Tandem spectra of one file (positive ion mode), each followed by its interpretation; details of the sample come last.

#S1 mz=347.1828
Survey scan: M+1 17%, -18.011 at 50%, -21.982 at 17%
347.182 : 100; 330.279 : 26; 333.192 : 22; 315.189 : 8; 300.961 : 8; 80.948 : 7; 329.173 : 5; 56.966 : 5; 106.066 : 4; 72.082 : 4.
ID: Precursor loses H2O to 329.173. By mass alone: 106.066 C7H8N+, 72.082 C4H10N+. No formula scored well. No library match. RT 398 s. Energy setting: 40.

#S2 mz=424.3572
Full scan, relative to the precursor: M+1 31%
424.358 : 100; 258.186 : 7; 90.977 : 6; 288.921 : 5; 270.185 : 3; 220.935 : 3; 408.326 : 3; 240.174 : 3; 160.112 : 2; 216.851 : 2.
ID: Tentative composition C29H46NO+. Another ion of the same compound would help confirm this. Estimated probability 0.88. RT 398 s. Energy setting: 40.

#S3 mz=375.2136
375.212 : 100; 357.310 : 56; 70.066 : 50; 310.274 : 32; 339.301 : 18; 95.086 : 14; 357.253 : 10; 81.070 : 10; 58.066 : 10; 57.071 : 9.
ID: By mass alone: 95.086 C7H11+, 81.070 C6H9+, 70.066 C4H8N+, 58.066 C3H8N+, 57.071 C4H9+. Commonly read as 70.066 (proline immonium), though other structures fit. No formula scored well. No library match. The spectrum may be mixed. RT 398 s. Energy setting: 40.

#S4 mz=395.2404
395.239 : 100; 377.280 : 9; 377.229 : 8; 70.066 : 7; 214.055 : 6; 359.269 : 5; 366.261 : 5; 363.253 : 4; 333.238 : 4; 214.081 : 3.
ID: By mass alone: 70.066 C4H8N+. Commonly read as 70.066 (proline immonium), though other structures fit. No formula scored well. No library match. The spectrum may be mixed. RT 399 s. Energy setting: 40.

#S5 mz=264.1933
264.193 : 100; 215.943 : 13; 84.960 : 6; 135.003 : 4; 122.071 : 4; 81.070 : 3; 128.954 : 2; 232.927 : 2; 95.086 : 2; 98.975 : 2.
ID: Composition C14H27NNaO2+; not identified further. Another ion of the same compound would help confirm this. The spectrum may be mixed. RT 399 s. Energy setting: 40.

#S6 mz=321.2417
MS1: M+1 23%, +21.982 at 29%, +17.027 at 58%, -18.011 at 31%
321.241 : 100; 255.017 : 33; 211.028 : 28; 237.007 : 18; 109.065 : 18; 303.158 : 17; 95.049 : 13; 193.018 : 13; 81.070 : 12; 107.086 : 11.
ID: By mass alone: 109.065 C7H9O+, 107.086 C8H11+, 95.049 C6H7O+, 81.070 C6H9+. No formula scored well. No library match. RT 399 s. Energy setting: 40.

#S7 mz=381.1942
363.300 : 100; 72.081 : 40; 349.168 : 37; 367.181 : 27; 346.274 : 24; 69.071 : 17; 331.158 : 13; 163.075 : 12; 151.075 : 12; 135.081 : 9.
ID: Precursor loses CH4O to 349.168. By mass alone: 72.081 C4H10N+, 69.071 C5H9+. No formula scored well. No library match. The spectrum may be mixed. RT 399 s. Energy setting: 40.

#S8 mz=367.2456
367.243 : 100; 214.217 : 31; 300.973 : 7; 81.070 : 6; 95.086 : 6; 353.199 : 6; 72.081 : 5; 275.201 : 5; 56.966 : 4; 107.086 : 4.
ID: By mass alone: 107.086 C8H11+, 95.086 C7H11+, 81.070 C6H9+, 72.081 C4H10N+. No formula scored well. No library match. The spectrum may be mixed. RT 399 s. Energy setting: 40.

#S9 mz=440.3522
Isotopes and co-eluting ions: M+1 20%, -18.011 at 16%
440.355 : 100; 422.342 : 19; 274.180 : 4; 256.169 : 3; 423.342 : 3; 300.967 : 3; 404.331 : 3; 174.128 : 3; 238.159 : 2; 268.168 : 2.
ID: Precursor loses H2O to 422.342, 2 H2O to 404.331. Tentative composition C29H46NO2+. A better scan would help confirm this. Estimated probability 0.72. RT 400 s. Energy setting: 40.

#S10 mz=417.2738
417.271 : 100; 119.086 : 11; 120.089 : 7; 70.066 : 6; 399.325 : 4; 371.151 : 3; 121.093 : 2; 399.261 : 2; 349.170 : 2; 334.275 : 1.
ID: Tentative composition C22H38N2NaO4+. Another ion of the same compound would help confirm this. Estimated probability 0.81. The spectrum may be mixed. RT 400 s. Energy setting: 40.

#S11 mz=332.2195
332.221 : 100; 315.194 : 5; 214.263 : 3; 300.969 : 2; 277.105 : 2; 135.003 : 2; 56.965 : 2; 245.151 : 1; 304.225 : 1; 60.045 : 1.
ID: Precursor loses NH3 to 315.194. By mass alone: 60.045 C2H6NO+. No formula scored well. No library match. The spectrum may be mixed. RT 400 s. Energy setting: 40.

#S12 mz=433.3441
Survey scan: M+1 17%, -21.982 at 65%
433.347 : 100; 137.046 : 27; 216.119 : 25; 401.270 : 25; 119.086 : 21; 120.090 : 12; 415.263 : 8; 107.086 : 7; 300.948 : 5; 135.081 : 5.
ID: Composition C29H46NaO+; not identified further. Another ion of the same compound would help confirm this. RT 400 s. Energy setting: 40.

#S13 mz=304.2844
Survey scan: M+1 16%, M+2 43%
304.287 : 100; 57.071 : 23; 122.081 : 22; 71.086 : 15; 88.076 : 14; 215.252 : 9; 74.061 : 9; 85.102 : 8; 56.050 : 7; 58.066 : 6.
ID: Peaks explained: 122.081 C4H12NO3+, 88.076 C4H10NO+, 85.102 C6H13+, 74.061 C3H8NO+, 71.086 C5H11+, 57.071 C4H9+. Likely formula C17H37NO3 ([M+H]+, ion C17H38NO3+). Class: Organonitrogen compounds. Estimated probability 0.79. RT 400 s. Energy setting: 40.
Ranked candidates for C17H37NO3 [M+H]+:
  N,N-bis(2-hydroxyethyl)tridecan-1-amine oxide, CCCCCCCCCCCCC[N+]([O-])(CCO)CCO (0.49)
  none of these (0.51)

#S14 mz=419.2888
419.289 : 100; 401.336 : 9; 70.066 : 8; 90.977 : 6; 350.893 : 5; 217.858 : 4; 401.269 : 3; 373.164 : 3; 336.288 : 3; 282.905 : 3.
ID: Tentative composition C22H40N2NaO4+. Another ion of the same compound would help confirm this. The spectrum may be mixed. RT 400 s. Energy setting: 40.

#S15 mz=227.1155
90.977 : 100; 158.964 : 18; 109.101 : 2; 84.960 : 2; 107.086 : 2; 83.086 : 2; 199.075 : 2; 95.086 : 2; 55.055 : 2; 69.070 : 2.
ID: Composition C12H16N2NaO+; not identified further. Another ion of the same compound would help confirm this. Much of the strong signal is not assigned to this ion. The spectrum may be mixed. RT 400 s. Energy setting: 40.

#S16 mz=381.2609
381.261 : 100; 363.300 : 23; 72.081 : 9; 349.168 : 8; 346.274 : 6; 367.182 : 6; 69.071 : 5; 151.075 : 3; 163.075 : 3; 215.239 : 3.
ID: By mass alone: 72.081 C4H10N+, 69.071 C5H9+. No formula scored well. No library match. The spectrum may be mixed. RT 400 s. Energy setting: 40.

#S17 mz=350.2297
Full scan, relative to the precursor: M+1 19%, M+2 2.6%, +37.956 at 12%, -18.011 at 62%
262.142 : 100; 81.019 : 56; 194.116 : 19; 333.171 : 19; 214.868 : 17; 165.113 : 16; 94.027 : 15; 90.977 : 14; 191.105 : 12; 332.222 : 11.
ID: Formula candidates: C18H33NNaO4+ (score 0.10, explains 59%). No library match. RT 400 s. Energy setting: 40.

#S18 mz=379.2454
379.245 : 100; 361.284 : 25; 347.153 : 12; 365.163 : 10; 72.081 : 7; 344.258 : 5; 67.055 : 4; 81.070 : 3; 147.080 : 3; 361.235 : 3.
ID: Tentative composition C20H36NaO5+. A better scan would help confirm this. The spectrum may be mixed. RT 400 s. Energy setting: 40.

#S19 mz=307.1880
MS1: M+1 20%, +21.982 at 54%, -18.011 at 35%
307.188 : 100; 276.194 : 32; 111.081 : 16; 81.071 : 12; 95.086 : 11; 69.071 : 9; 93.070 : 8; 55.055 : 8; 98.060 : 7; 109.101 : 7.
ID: By mass alone: 111.081 C7H11O+, 109.101 C8H13+, 98.060 C5H8NO+, 95.086 C7H11+, 93.070 C7H9+, 81.071 C6H9+, 69.071 C5H9+, 55.055 C4H7+. No formula scored well. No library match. RT 401 s. Energy setting: 40.

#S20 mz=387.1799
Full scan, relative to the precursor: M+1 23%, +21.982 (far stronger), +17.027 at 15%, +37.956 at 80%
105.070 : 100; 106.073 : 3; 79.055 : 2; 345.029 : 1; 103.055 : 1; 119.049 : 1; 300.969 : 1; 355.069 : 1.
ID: [M+H]+ of C22H26O6; best candidate, uncertain: Cc1ccc(C2OC3COC(c4ccc(C)cc4)OC3C(C(O)CO)O2)cc1. Estimated probability 0.59. RT 401 s. Energy setting: 40.
Ranked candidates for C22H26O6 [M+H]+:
  Cc1ccc(C2OC3COC(c4ccc(C)cc4)OC3C(C(O)CO)O2)cc1 (0.59)
  none of these (0.41)

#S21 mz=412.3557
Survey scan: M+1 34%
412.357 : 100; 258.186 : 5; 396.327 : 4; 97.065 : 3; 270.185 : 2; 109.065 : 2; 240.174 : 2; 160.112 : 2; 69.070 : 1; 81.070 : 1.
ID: Formula candidates: C28H46NO+ (score 0.79, explains 74%). If right, neutral C28H45NO, [M+H]+. If C28H46NO+: fragment formulas: 396.327 C27H42NO+, 270.185 C18H24NO+, 258.186 C17H24NO+, 97.065 C6H9O+. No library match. RT 401 s. Energy setting: 40.

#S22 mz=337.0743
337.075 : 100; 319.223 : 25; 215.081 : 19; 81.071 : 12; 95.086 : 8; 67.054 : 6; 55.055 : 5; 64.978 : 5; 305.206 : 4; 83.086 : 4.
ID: By mass alone: 95.086 C7H11+, 83.086 C6H11+, 81.071 C6H9+, 67.054 C5H7+, 55.055 C4H7+. No formula scored well. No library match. The spectrum may be mixed. RT 401 s. Energy setting: 40.

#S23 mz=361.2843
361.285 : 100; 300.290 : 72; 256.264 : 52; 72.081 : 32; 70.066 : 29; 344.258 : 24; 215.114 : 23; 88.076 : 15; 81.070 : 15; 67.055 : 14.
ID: Precursor loses NH3 to 344.258. Composition C22H37N2O2+; not identified further. A better scan would help confirm this. Estimated probability 0.97. The spectrum may be mixed. RT 401 s. Energy setting: 40.

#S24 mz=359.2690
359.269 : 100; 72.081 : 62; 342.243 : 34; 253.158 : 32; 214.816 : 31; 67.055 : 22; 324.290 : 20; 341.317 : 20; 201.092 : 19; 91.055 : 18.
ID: Precursor loses NH3 to 342.243. Assigned ions: 342.243 C22H32NO2+, 72.081 C4H10N+, 67.055 C5H7+. Tentative composition C22H35N2O2+. Estimated probability 0.76. The spectrum may be mixed. RT 401 s. Energy setting: 40.

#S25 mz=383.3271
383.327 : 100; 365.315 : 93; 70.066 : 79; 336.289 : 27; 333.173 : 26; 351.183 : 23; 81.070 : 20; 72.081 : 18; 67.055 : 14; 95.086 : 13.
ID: Main product ions: 365.315 C22H41N2O2+, 70.066 C4H8N+. Likely formula C22H42N2O3 ([M+H]+, ion C22H43N2O3+). Estimated probability 0.82. The spectrum may be mixed. RT 401 s. Energy setting: 40.

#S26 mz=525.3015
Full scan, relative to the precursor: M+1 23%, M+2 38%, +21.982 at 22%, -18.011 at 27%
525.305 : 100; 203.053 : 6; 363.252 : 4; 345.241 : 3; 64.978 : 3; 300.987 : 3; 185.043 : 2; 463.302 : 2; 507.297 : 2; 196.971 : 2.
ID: Precursor loses C6H12O6 to 345.241. Main product ions: 363.252 C20H36NaO4+, 345.241 C20H34NaO3+, 203.053 C6H12NaO6+. Likely formula C26H46O9 ([M+Na]+, ion C26H46NaO9+). Estimated probability 0.90. RT 401 s. Energy setting: 40.

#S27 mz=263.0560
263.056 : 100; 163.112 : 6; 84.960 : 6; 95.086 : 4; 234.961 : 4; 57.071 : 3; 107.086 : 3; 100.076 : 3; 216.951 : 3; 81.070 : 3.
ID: By mass alone: 100.076 C5H10NO+, 57.071 C4H9+. No formula scored well. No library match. RT 402 s. Energy setting: 40.

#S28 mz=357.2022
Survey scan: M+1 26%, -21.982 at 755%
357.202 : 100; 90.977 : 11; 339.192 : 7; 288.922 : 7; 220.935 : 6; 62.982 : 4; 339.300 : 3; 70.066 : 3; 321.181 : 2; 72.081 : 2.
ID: Precursor loses H2O to 339.192, 2 H2O to 321.181. By mass alone: 72.081 C4H10N+, 70.066 C4H8N+. Commonly read as 70.066 (proline immonium), though other structures fit. No formula scored well. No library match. RT 402 s. Energy setting: 40.

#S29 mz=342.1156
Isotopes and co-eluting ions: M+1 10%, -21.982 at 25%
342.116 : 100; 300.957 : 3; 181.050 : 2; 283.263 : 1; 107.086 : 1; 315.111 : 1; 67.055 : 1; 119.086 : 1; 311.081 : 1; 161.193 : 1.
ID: By mass alone: 119.086 C9H11+, 107.086 C8H11+, 67.055 C5H7+. No formula scored well. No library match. RT 402 s. Energy setting: 40.

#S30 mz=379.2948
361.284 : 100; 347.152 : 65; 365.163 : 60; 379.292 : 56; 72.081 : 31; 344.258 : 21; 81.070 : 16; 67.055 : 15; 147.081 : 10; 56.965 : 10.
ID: Precursor loses H2O to 361.284. Tentative composition C22H39N2O3+. A better scan would help confirm this. Estimated probability 0.76. The spectrum may be mixed. RT 402 s. Energy setting: 40.

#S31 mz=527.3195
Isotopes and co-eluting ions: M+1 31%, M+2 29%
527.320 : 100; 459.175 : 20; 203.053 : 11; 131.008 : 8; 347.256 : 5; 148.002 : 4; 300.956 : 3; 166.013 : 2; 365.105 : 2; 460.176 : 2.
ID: Precursor loses C6H12O6 to 347.256. Composition C26H48NaO9+; not identified further. A better scan would help confirm this. RT 403 s. Energy setting: 40.

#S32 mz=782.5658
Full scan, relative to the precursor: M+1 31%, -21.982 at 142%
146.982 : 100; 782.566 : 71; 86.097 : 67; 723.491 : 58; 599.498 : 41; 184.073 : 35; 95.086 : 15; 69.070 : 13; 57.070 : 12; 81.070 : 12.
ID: Fragments: 146.982 C2H5NaO4P+, 95.086 C7H11+, 86.097 C5H12N+, 69.070 C5H9+. Tentative composition C42H82NNaO8P+. Class: Glycerophospholipids. Estimated probability 0.64. RT 403 s. Energy setting: 40.

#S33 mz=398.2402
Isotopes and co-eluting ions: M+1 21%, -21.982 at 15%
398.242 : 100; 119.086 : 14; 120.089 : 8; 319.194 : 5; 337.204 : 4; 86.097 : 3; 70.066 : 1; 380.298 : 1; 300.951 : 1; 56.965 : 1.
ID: [M+Na]+ of C21H33N3O3; best candidate, uncertain: CC(C)(C)C(=O)Nc1cc(NC(=O)C(C)(C)C)cc(NC(=O)C(C)(C)C)c1. Class: Benzene and substituted derivatives. Another ion of the same compound would help confirm this. Estimated probability 0.66. RT 404 s. Energy setting: 40.

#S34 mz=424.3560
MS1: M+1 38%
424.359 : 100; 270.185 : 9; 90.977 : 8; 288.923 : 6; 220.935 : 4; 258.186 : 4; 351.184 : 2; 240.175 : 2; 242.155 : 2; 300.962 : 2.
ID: Tentative composition C29H46NO+. Another ion of the same compound would help confirm this. Estimated probability 0.73. RT 404 s. Energy setting: 40.

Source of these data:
Source: Triticum aestivum
Mass spectrometer: Thermo Q Exactive HF-X Orbitrap
Strain: Zhoumai 22
Extract: 80% methanol
Method: positive polarity, C18
Material: grain
Sample metadata: sample source: wheat grains; cultivar: ZM22
Title: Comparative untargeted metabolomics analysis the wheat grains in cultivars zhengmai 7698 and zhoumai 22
